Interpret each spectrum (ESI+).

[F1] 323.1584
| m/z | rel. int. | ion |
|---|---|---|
| 84.082 | 4 |  |
| 86.097 | 11 | C5H12N+ |
| 116.070 | 9 | C5H10NO2+ |
| 124.075 | 29 | C7H10NO+ |
| 130.059 | 4 |  |
| 136.075 | 33 | C8H10NO+ |
| 143.117 | 10 | C7H15N2O+ |
| 147.073 | 5 |  |
| 147.118 | 4 | C11H15+ |
| 164.069 | 87 | C9H10NO2+ |
| 165.074 | 8 |  |
| 176.143 | 5 | C12H18N+ |
| 181.134 | 7 | C10H17N2O+ |
| 182.081 | 100 | C9H12NO3+ |
| 183.081 | 8 |  |
| 199.189 | 5 |  |
| 209.126 | 6 | C11H17N2O2+ |
| 213.142 | 5 |  |
| 262.117 | 4 |  |
| 304.165 | 7 |  |
| 305.205 | 5 |  |
| 317.113 | 8 |  |
Annotation: Tentative composition C16H23N2O5+. (p = 0.51). Eluted at 2.8 min.

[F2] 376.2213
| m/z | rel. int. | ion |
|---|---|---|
| 86.098 | 58 |  |
| 110.071 | 12 | C5H8N3+ |
| 116.070 | 62 | C5H10NO2+ |
| 120.047 | 11 |  |
| 120.081 | 24 | C8H10N+ |
| 129.099 | 20 |  |
| 136.079 | 13 |  |
| 155.085 | 13 | C12H11+ |
| 160.078 | 11 |  |
| 187.100 | 19 |  |
| 202.121 | 22 | C13H16NO+ |
| 217.134 | 14 | C13H17N2O+ |
| 230.115 | 12 | C14H16NO2+ |
| 233.163 | 12 | C14H21N2O+ |
| 243.130 | 28 | C11H19N2O4+ |
| 244.130 | 12 |  |
| 244.158 | 17 |  |
| 245.182 | 16 | C12H25N2O3+ |
| 272.171 | 16 |  |
| 374.149 | 13 |  |
| 374.218 | 37 |  |
| 376.219 | 100 | C20H30N3O4+ (precursor) |
Annotation: [M+H]+ of C20H29N3O4; a weak lead is Leu-Phe-Pro, CC(C)CC(N)C(=O)NC(Cc1ccccc1)C(=O)N1CCCC1C(=O)O or something close to it. A better scan would help confirm this. (p = 0.51). Eluted at 2.8 min.

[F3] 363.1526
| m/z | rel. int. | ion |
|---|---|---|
| 86.096 | 40 | C5H12N+ |
| 110.072 | 18 |  |
| 116.070 | 61 | C5H10NO2+ |
| 118.085 | 17 | C5H12NO2+ |
| 120.079 | 100 | C8H10N+ |
| 121.083 | 20 |  |
| 132.103 | 23 |  |
| 166.083 | 25 |  |
| 194.078 | 56 |  |
| 217.131 | 19 | C13H17N2O+ |
| 219.147 | 27 | C13H19N2O+ |
| 245.128 | 25 | C14H17N2O2+ |
| 247.143 | 73 | C14H19N2O2+ |
| 256.099 | 19 |  |
| 263.140 | 24 | C14H19N2O3+ |
| 264.136 | 19 |  |
| 282.180 | 23 |  |
| 303.131 | 19 | C16H19N2O4+ loss of C2H4O2 |
| 304.149 | 20 | C17H22NO4+ loss of CHNO2 |
| 327.151 | 25 |  |
| 361.196 | 34 |  |
| 363.151 | 42 | C18H23N2O6+ (precursor) |
Annotation: Tentative composition C18H23N2O6+. The call may need more than this one scan. (p = 0.56). Eluted at 2.8 min.

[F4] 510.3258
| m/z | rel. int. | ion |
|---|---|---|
| 86.097 | 9 | C5H12N+ |
| 116.070 | 4 |  |
| 120.079 | 4 | C8H10N+ |
| 129.100 | 4 |  |
| 136.077 | 4 |  |
| 171.146 | 12 |  |
| 187.104 | 5 |  |
| 197.130 | 6 | C15H17+ |
| 199.140 | 15 |  |
| 213.122 | 100 | C10H17N2O3+ |
| 214.124 | 12 |  |
| 245.101 | 3 |  |
| 298.210 | 7 |  |
| 312.185 | 9 | C10H26N5O6+ |
| 348.157 | 3 |  |
| 349.112 | 3 |  |
| 410.205 | 3 |  |
| 508.266 | 5 |  |
| 508.772 | 8 |  |
| 510.325 | 36 | C25H44N5O6+ (precursor) |
Annotation: Likely CC(C)C(N)C(=O)NC(C(=O)NC(C(=O)N1CCCC1C(=O)N1CCCC1C(=O)O)C(C)C)C(C)C or a close isomer (C25H43N5O6, [M+H]+). Class: Polypeptides. (p = 0.73). Eluted at 2.8 min.
Ranked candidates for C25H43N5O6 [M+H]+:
CC(C)C(N)C(=O)NC(C(=O)NC(C(=O)N1CCCC1C(=O)N1CCCC1C(=O)O)C(C)C)C(C)C, p=0.73
something else, p=0.27

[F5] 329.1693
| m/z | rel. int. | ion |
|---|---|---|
| 79.055 | 7 | C6H7+ |
| 81.072 | 11 |  |
| 86.095 | 24 | C5H12N+ |
| 116.071 | 100 | C5H10NO2+ |
| 117.072 | 10 |  |
| 168.101 | 7 | C9H14NO2+ |
| 186.109 | 25 |  |
| 190.125 | 8 |  |
| 193.099 | 10 |  |
| 197.129 | 14 | C10H17N2O2+ |
| 201.126 | 9 | C14H17O+ |
| 214.103 | 7 |  |
| 214.157 | 7 |  |
| 215.138 | 25 | C10H19N2O3+ |
| 229.127 | 7 |  |
| 229.153 | 38 | C11H21N2O3+ |
| 231.152 | 8 |  |
| 277.152 | 8 |  |
| 313.107 | 8 |  |
| 327.120 | 13 |  |
| 327.169 | 8 |  |
| 327.200 | 8 |  |
Annotation: Tentative composition C15H25N2O6+. A better scan would help confirm this. (p = 0.89). Eluted at 2.8 min.

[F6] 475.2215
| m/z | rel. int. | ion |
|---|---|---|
| 84.080 | 13 | C5H10N+ |
| 86.094 | 14 | C5H12N+ |
| 116.071 | 37 | C5H10NO2+ |
| 117.070 | 9 | C9H9+ |
| 159.092 | 15 | C10H11N2+ |
| 164.028 | 10 |  |
| 171.074 | 20 | C7H11N2O3+ |
| 187.138 | 18 |  |
| 199.179 | 16 | C11H23N2O+ |
| 204.063 | 11 | C11H10NO3+ |
| 213.127 | 12 | C15H17O+ |
| 223.120 | 10 |  |
| 227.182 | 11 | C14H27S+ |
| 229.154 | 100 | C11H21N2O3+ |
| 230.163 | 11 | C14H20N3+ |
| 261.147 | 21 |  |
| 418.228 | 11 |  |
| 439.224 | 12 |  |
| 457.213 | 10 | C20H33N4O6S+ loss of H2O |
| 472.319 | 25 |  |
| 473.227 | 12 |  |
| 473.290 | 18 |  |
Annotation: C20H35N4O7S+; most likely C20H34N4O7S as [M+H]+. No structure assigned. A better scan would help confirm this. (p = 0.93). Eluted at 2.9 min.
Ranked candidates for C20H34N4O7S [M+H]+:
CCC(C)C(NC(=O)C1CCCN1C(=O)C(CCSC)NC(=O)C(N)CC(=O)O)C(=O)O (in silico), p=0.08
CSCCC(NC(=O)C(N)CC(=O)O)C(=O)N1CCCC1C(=O)NC(CC(C)C)C(=O)O (in silico), p=0.03
something else, p=0.89

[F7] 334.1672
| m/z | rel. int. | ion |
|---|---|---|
| 86.096 | 9 | C5H12N+ |
| 120.080 | 7 | C8H10N+ |
| 128.069 | 4 | C6H10NO2+ |
| 129.102 | 6 |  |
| 133.031 | 14 | C5H9O2S+ |
| 143.079 | 4 |  |
| 143.118 | 6 |  |
| 147.109 | 5 |  |
| 191.080 | 8 |  |
| 194.152 | 7 | C12H20NO+ |
| 197.128 | 5 |  |
| 210.142 | 5 |  |
| 219.081 | 4 | C13H15OS+ |
| 222.148 | 28 | C13H20NO2+ |
| 233.821 | 4 |  |
| 240.159 | 70 | C13H22NO3+ loss of C2H6O2S |
| 241.164 | 7 |  |
| 259.169 | 5 | C14H27O2S+ loss of CHNO3 |
| 270.155 | 8 |  |
| 288.162 | 27 | C14H26NO3S+ loss of CH2O2 |
| 319.112 | 5 |  |
| 334.168 | 100 | C15H28NO5S+ (precursor) |
Annotation: C15H28NO5S+; most likely C15H27NO5S as [M+H]+. No structure assigned. Class: Carboxylic acids and derivatives. (p = 0.90). Eluted at 2.9 min.
Ranked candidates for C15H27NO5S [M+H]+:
CSCCC(NC(=O)CCCCCCCCC(=O)O)C(=O)O (in silico), p=0.16
something else, p=0.84

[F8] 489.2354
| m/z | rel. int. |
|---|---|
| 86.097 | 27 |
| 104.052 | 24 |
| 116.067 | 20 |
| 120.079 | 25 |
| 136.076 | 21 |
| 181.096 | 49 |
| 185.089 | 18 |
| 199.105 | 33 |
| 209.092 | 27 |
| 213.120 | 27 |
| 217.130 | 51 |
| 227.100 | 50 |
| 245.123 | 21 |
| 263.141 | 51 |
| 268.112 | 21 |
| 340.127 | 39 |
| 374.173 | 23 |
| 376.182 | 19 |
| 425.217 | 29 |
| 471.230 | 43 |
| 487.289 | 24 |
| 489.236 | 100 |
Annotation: Losses from the precursor: CH2O2 + H2O to 425.217. Fragments with one fitting formula: 86.097 C5H12N+. Possible markers: 86.097 (leucine or isoleucine immonium). Eluted at 2.9 min.

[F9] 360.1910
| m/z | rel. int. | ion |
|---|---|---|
| 84.043 | 31 | C4H6NO+ |
| 86.097 | 34 | C5H12N+ |
| 104.053 | 34 |  |
| 116.070 | 84 | C5H10NO2+ |
| 120.080 | 100 | C8H10N+ |
| 160.134 | 25 | C8H18NO2+ |
| 183.090 | 67 | C12H11N2+ |
| 184.093 | 16 |  |
| 213.122 | 88 | C10H17N2O3+ |
| 215.122 | 55 |  |
| 216.123 | 19 |  |
| 217.132 | 21 | C13H17N2O+ |
| 221.099 | 16 |  |
| 231.118 | 24 | C18H15+ |
| 243.114 | 78 |  |
| 245.125 | 40 | C14H17N2O2+ |
| 246.130 | 26 |  |
| 263.140 | 22 |  |
| 282.127 | 16 |  |
| 345.188 | 23 |  |
| 358.180 | 29 |  |
| 360.190 | 23 | C19H26N3O4+ (precursor) |
Annotation: [M+H]+ of C19H25N3O4; a weak lead is Phe-Pro-Pro, NC(Cc1ccccc1)C(=O)N1CCCC1C(=O)N1CCCC1C(=O)O or something close to it. A better scan would help confirm this. (p = 0.65). Eluted at 2.9 min.
Ranked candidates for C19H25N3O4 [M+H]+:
Phe-Pro-Pro, NC(Cc1ccccc1)C(=O)N1CCCC1C(=O)N1CCCC1C(=O)O, p=0.65
something else, p=0.35

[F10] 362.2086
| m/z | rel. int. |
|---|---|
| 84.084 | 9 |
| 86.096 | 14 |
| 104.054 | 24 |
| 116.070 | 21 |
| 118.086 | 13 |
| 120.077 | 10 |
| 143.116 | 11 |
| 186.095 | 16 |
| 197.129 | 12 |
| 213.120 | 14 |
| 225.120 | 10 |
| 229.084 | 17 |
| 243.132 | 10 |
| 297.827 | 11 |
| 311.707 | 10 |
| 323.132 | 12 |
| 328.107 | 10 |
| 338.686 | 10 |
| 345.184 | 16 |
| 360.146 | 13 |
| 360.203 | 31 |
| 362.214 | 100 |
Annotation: Losses from the precursor: NH3 to 345.184. Fragments with one fitting formula: 118.086 C5H12NO2+, 116.070 C5H10NO2+, 86.096 C5H12N+. Possible markers: 86.096 (leucine or isoleucine immonium). Eluted at 2.9 min.

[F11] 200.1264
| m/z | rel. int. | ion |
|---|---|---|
| 85.065 | 7 | C5H9O+ |
| 98.977 | 4 |  |
| 107.088 | 2 |  |
| 116.069 | 61 | C5H10NO2+ loss of C5H8O |
| 140.992 | 2 |  |
| 142.108 | 2 |  |
| 154.119 | 9 |  |
| 155.124 | 3 |  |
| 158.994 | 2 |  |
| 165.123 | 2 |  |
| 175.997 | 4 |  |
| 177.956 | 3 |  |
| 182.116 | 2 |  |
| 188.067 | 2 |  |
| 191.071 | 2 |  |
| 200.125 | 100 | C10H18NO3+ (precursor) |
Annotation: C10H18NO3+; most likely C10H17NO3 as [M+H]+. No structure assigned. A better scan would help confirm this. (p = 0.85). Eluted at 3.0 min.

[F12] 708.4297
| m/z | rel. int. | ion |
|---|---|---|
| 86.097 | 10 | C5H12N+ |
| 169.133 | 23 | C9H17N2O+ |
| 171.109 | 12 |  |
| 173.127 | 9 | C8H17N2O2+ |
| 197.125 | 30 |  |
| 199.106 | 23 | C9H15N2O3+ |
| 213.120 | 80 |  |
| 214.130 | 14 | C8H16N5O2+ |
| 217.137 | 10 | C7H17N6O2+ |
| 280.168 | 9 |  |
| 296.190 | 12 | C10H26N5O5+ |
| 298.173 | 11 |  |
| 300.189 | 9 |  |
| 390.195 | 14 |  |
| 395.262 | 9 |  |
| 397.244 | 21 |  |
| 468.317 | 16 |  |
| 496.310 | 34 |  |
| 497.314 | 18 |  |
| 705.349 | 10 |  |
| 706.380 | 11 |  |
| 708.430 | 100 | C34H58N7O9+ (precursor) |
Annotation: [M+H]+ of C34H57N7O9; a weak lead is CC(C)C(NC(=O)C(NC(=O)C1CCCN1C(=O)C(N)C(C)O)C(C)C)C(=O)NC(C(=O)N1CCCC1C(=O)N1CCCC1C(=O)O)C(C)C or something close to it. A better scan would help confirm this. (p = 0.56). Eluted at 3.0 min.
Ranked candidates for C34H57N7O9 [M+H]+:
CC(C)C(NC(=O)C(NC(=O)C1CCCN1C(=O)C(N)C(C)O)C(C)C)C(=O)NC(C(=O)N1CCCC1C(=O)N1CCCC1C(=O)O)C(C)C, p=0.56
something else, p=0.44

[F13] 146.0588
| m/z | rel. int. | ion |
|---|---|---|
| 95.016 | 3 |  |
| 117.057 | 2 |  |
| 118.065 | 44 | C8H8N+ loss of CO |
| 119.062 | 2 |  |
| 122.012 | 2 |  |
| 123.002 | 3 |  |
| 124.979 | 2 |  |
| 127.036 | 2 |  |
| 130.090 | 2 |  |
| 146.058 | 100 | C9H8NO+ (precursor) |
Annotation: Composition C9H8NO+; not identified further. A better scan would help confirm this. (p = 0.96). Eluted at 3.0 min.

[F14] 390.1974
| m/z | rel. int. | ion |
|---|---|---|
| 86.097 | 15 | C5H12N+ |
| 116.073 | 12 |  |
| 120.080 | 15 | C8H10N+ |
| 131.082 | 9 |  |
| 139.048 | 6 |  |
| 172.053 | 6 |  |
| 180.064 | 7 |  |
| 187.098 | 6 |  |
| 213.119 | 9 | C8H18N2NaO3+ |
| 228.143 | 9 |  |
| 233.159 | 6 | C12H22N2NaO+ |
| 247.142 | 20 |  |
| 259.130 | 7 |  |
| 273.121 | 6 |  |
| 287.124 | 6 |  |
| 293.149 | 11 | C15H21N2O4+ loss of C3H8NNaO |
| 369.128 | 6 |  |
| 377.847 | 6 |  |
| 388.177 | 9 |  |
| 388.230 | 6 |  |
| 388.268 | 6 |  |
| 390.199 | 100 | C18H29N3NaO5+ (precursor) |
Annotation: C18H29N3NaO5+; most likely C18H29N3O5 as [M+Na]+. No structure assigned. This ion alone may not settle the call. (p = 0.72). Eluted at 3.0 min.

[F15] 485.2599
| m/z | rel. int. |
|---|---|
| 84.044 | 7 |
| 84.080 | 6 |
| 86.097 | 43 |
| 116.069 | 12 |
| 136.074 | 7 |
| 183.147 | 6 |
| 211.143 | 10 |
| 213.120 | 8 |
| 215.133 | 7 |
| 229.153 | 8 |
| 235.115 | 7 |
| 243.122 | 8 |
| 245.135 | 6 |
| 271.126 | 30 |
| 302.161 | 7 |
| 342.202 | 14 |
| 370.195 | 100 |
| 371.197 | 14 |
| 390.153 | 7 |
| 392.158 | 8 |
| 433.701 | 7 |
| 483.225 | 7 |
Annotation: Fragments with one fitting formula: 116.069 C5H10NO2+, 86.097 C5H12N+, 84.080 C5H10N+, 84.044 C4H6NO+. Possible markers: 86.097 (leucine or isoleucine immonium). Eluted at 3.0 min.

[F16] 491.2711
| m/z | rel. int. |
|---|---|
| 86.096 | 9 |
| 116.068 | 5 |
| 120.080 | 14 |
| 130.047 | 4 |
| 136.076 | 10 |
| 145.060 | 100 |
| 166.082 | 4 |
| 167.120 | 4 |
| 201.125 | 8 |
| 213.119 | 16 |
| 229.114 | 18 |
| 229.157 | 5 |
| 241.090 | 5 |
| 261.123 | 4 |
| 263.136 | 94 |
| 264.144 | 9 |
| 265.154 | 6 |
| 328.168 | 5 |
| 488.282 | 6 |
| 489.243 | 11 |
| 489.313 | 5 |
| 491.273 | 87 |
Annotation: Fragments with one fitting formula: 120.080 C8H10N+, 86.096 C5H12N+. Eluted at 3.0 min.

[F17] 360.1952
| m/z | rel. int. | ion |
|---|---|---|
| 86.097 | 68 | C5H12N+ |
| 110.073 | 13 |  |
| 116.070 | 58 | C5H10NO2+ |
| 120.080 | 15 | C8H10N+ |
| 132.101 | 74 | C6H14NO2+ |
| 183.115 | 20 | C14H15+ |
| 195.059 | 10 | C9H11N2OS+ |
| 199.179 | 87 | C11H23N2O+ |
| 201.122 | 59 | C9H17N2O3+ |
| 211.110 | 10 |  |
| 227.175 | 100 | C12H23N2O2+ |
| 228.171 | 17 |  |
| 229.111 | 13 |  |
| 229.154 | 81 | C11H21N2O3+ |
| 230.148 | 11 | C10H20N3O3+ |
| 237.151 | 10 | C11H25O3S+ |
| 243.114 | 16 | C11H19N2O2S+ |
| 245.182 | 27 |  |
| 320.152 | 14 |  |
| 358.179 | 14 |  |
| 358.263 | 40 |  |
| 360.193 | 76 | C16H30N3O4S+ (precursor) |
Annotation: C16H30N3O4S+; most likely C16H29N3O4S as [M+H]+. No structure assigned. (p = 0.75). Eluted at 3.0 min.
Ranked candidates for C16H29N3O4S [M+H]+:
Met-Pro-Ile, CCC(C)C(NC(=O)C1CCCN1C(=O)C(N)CCSC)C(=O)O, p=0.15
Met-Pro-Leu, CSCCC(N)C(=O)N1CCCC1C(=O)NC(CC(C)C)C(=O)O, p=0.05
something else, p=0.80

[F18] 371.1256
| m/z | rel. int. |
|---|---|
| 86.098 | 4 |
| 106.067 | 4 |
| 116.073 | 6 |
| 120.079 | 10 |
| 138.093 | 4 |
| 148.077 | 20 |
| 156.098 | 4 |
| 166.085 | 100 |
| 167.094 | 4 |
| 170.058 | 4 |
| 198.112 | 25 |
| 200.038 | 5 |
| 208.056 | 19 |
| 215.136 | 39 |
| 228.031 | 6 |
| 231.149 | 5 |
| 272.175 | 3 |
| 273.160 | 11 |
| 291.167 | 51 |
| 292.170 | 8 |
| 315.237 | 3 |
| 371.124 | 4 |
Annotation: Candidate ion formulas, none certain: C16H23N2O6S+ 0.13. Losses from the precursor: SO3 to 291.167. Eluted at 3.0 min.

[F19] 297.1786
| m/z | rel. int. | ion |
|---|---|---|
| 120.079 | 4 |  |
| 152.113 | 3 |  |
| 154.121 | 33 | C9H16NO+ |
| 155.128 | 5 |  |
| 166.085 | 9 | C9H12NO2+ |
| 182.116 | 100 | C10H16NO2+ |
| 183.120 | 14 |  |
| 205.114 | 5 |  |
| 211.026 | 3 |  |
| 233.112 | 13 |  |
| 238.090 | 3 |  |
| 250.103 | 5 |  |
| 271.190 | 4 |  |
| 279.168 | 4 | C15H23N2O3+ loss of H2O |
| 291.130 | 3 |  |
| 295.108 | 10 |  |
| 297.174 | 12 |  |
Annotation: C15H25N2O4+; most likely C15H24N2O4 as [M+H]+. No structure assigned. A better scan would help confirm this. (p = 0.77). Eluted at 3.0 min.

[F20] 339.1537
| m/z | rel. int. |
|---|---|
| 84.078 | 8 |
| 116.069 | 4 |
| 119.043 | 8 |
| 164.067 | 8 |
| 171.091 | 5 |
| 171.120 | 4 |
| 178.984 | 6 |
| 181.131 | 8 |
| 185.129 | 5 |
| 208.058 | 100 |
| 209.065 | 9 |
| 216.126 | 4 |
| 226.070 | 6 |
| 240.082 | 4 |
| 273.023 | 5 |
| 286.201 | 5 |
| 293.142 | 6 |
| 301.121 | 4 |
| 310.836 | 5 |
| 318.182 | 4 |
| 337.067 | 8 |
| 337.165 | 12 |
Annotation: Tentative composition C19H24NaO4+. This ion alone may not settle the call. Some main peaks are unassigned, so the spectrum may be mixed. Eluted at 3.1 min.

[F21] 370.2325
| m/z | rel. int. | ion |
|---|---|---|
| 86.096 | 37 | C5H12N+ |
| 100.075 | 9 | C5H10NO+ |
| 116.070 | 25 | C5H10NO2+ |
| 120.080 | 11 | C8H10N+ |
| 128.105 | 11 | C7H14NO+ |
| 148.076 | 25 | C9H10NO+ |
| 155.082 | 10 | C7H11N2O2+ |
| 166.085 | 83 | C9H12NO2+ |
| 167.086 | 12 |  |
| 185.134 | 13 |  |
| 198.110 | 93 | C10H16NO3+ |
| 208.057 | 26 |  |
| 211.993 | 9 |  |
| 215.136 | 100 | C10H19N2O3+ |
| 216.119 | 11 |  |
| 216.143 | 13 |  |
| 227.179 | 13 | C17H23+ |
| 291.173 | 49 |  |
| 292.174 | 9 |  |
| 333.207 | 10 |  |
| 368.247 | 9 |  |
| 370.235 | 30 | C18H32N3O5+ (precursor) |
Annotation: Tentative composition C18H32N3O5+. A better scan would help confirm this. (p = 0.73). Eluted at 3.1 min.

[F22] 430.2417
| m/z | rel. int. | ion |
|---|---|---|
| 86.097 | 17 | C5H12N+ |
| 115.041 | 5 |  |
| 116.071 | 9 | C5H10NO2+ |
| 120.079 | 6 | C8H10N+ |
| 123.118 | 14 | C9H15+ |
| 124.121 | 7 |  |
| 129.104 | 4 |  |
| 155.082 | 4 |  |
| 159.065 | 11 | C7H11O4+ |
| 176.097 | 7 |  |
| 183.078 | 5 | C13H11O+ |
| 216.120 | 99 | C10H18NO4+ |
| 217.125 | 13 |  |
| 242.135 | 4 | C12H20NO4+ |
| 255.139 | 5 |  |
| 263.136 | 5 |  |
| 297.157 | 5 |  |
| 318.216 | 4 |  |
| 409.115 | 5 |  |
| 428.178 | 9 |  |
| 428.243 | 7 |  |
| 430.242 | 100 | C21H36NO8+ (precursor) |
Annotation: Tentative composition C21H36NO8+. A better scan would help confirm this. (p = 0.72). Eluted at 3.1 min.
Ranked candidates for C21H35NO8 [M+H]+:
COC(=O)CCC(=O)OCCN1C(C)(C)CC(OC(=O)CCC(=O)OC)CC1(C)C, p=0.27
CC1(C)CC(OC(=O)CCCC(=O)O)CC(C)(C)N1CCOC(=O)CCCC(=O)O (in silico), p=0.03
something else, p=0.70

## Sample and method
Source: Mus musculus
Mass spectrometer: maXis
Preparation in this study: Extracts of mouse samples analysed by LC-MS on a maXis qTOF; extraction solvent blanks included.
Sample: model: MUP-uPA; genotype: wild type
Dataset: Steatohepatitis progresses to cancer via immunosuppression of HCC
Keywords: HCC, NAFLD, NASH
MassIVE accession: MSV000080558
